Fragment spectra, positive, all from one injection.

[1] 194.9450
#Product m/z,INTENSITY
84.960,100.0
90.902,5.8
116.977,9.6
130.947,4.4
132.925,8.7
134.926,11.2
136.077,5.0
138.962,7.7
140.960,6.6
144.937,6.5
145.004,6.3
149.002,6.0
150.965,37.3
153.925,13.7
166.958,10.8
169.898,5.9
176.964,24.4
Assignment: Likely inorganic or metal-containing ion. Estimated probability 0.80. It comes off at 21.9 min.

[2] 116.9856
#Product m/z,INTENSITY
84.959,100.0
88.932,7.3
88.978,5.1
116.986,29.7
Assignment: Likely inorganic or metal-containing ion. Estimated probability 0.80. It comes off at 22.5 min.

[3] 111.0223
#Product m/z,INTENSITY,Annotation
66.984,4.2,H3O2S+ loss of CH4N2
84.957,6.9,
88.951,4.8,
92.943,12.1,
92.976,4.9,
93.012,100.0,
101.961,4.8,
111.022,51.0,CH7N2O2S+ precursor
Assignment: Best ion formula, uncertain: CH7N2O2S+. This ion alone may not settle the call. Estimated probability 0.83. It comes off at 22.6 min.

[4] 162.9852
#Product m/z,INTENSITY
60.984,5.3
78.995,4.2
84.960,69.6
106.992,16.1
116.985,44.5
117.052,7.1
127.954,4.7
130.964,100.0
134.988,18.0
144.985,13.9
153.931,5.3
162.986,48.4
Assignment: Likely inorganic or metal-containing ion. Estimated probability 0.80. It comes off at 21.9 min.

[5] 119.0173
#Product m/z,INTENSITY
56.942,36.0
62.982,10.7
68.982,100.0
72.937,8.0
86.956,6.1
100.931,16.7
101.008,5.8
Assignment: Likely inorganic or metal-containing ion. Estimated probability 0.80. It comes off at 22.1 min.

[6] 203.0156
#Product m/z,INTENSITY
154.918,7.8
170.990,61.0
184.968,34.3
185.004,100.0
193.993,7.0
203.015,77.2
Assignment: Likely inorganic or metal-containing ion. A better scan would help confirm this. Estimated probability 0.78. It comes off at 24.8 min.

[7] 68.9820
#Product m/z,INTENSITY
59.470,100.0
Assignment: Likely inorganic or metal-containing ion. A better scan would help confirm this. Estimated probability 0.72. It comes off at 23.6 min.

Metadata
Organism or sample type: Mus musculus
Mass spectrometer: 6545 Q-TOF LC/MS
Health: ARDS model
Extract: chloroform-methanol-water (1:3:1)
Treatment: LPS ARDS plus IL10 engineered EVs
Latitude and longitude as deposited: 40.00 N, 83.02 W
Material: bronchoalveolar lavage fluid
Data set: Metadata upload MSV000089900 -GNPS - Untargeted metabolomics of mice BALF (treatment of ARDS with engineered EVs) (POSITIVE mode)
Accession: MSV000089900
